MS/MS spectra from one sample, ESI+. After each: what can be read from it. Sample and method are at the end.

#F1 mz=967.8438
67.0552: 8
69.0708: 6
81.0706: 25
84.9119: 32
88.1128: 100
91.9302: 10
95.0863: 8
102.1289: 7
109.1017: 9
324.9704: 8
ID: Ion formula probably C61H111N2O6+. This ion alone may not settle the call. tR 16.6 min.
Peaks:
  109.1017 C8H13+
  102.1289 C6H16N+
  95.0863 C7H11+
  88.1128 C5H14N+
  81.0706 C6H9+
  69.0708 C5H9+
  67.0552 C5H7+

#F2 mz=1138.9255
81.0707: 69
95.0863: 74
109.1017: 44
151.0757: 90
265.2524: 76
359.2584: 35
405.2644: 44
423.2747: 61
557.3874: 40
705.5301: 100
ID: Fragments with one fitting formula: 109.1017 C8H13+, 95.0863 C7H11+, 81.0707 C6H9+. tR 15.9 min.

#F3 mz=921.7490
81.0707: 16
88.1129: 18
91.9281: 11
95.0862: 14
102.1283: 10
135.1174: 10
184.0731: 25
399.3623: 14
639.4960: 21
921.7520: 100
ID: Fragments with one fitting formula: 135.1174 C10H15+, 102.1283 C6H16N+, 95.0862 C7H11+, 88.1129 C5H14N+, 81.0707 C6H9+. tR 15.0 min.

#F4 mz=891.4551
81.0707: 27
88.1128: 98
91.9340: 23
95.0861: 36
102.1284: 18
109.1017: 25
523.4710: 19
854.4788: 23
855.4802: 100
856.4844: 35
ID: Mass differences fit HCl to 855.4802. Fragments with one fitting formula: 109.1017 C8H13+, 102.1284 C6H16N+, 95.0861 C7H11+, 88.1128 C5H14N+, 81.0707 C6H9+. tR 15.7 min.

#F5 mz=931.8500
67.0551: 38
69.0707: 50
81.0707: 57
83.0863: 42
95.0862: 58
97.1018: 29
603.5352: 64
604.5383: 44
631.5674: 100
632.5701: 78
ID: Ion formula probably C58H111N2O6+. This ion alone may not settle the call. tR 17.0 min.
Peaks:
  97.1018 C7H13+
  95.0862 C7H11+
  83.0863 C6H11+
  81.0707 C6H9+
  69.0707 C5H9+
  67.0551 C5H7+

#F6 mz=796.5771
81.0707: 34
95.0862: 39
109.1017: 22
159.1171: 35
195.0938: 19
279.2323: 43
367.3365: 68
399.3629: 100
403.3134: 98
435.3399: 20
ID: Fragments with one fitting formula: 109.1017 C8H13+, 95.0862 C7H11+, 81.0707 C6H9+. tR 15.7 min.

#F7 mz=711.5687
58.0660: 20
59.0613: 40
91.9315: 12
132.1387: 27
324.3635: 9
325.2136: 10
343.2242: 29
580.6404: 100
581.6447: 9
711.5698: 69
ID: Ion formula probably C47H76NaO3+. A better scan would help confirm this. Much of the strong signal is not assigned to this ion. tR 15.0 min.

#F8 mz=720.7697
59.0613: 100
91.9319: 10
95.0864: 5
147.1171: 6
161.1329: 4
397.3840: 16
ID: Fragments with one fitting formula: 95.0864 C7H11+, 59.0613 C2H7N2+. tR 17.2 min.

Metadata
Organism or sample type: Homo sapiens
Acquired on: Q-Exactive
Preparation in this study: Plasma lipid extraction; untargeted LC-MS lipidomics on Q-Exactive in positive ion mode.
Clinical group: normal control
Material: plasma
Method: positive mode LC-MS, Q-Exactive
Data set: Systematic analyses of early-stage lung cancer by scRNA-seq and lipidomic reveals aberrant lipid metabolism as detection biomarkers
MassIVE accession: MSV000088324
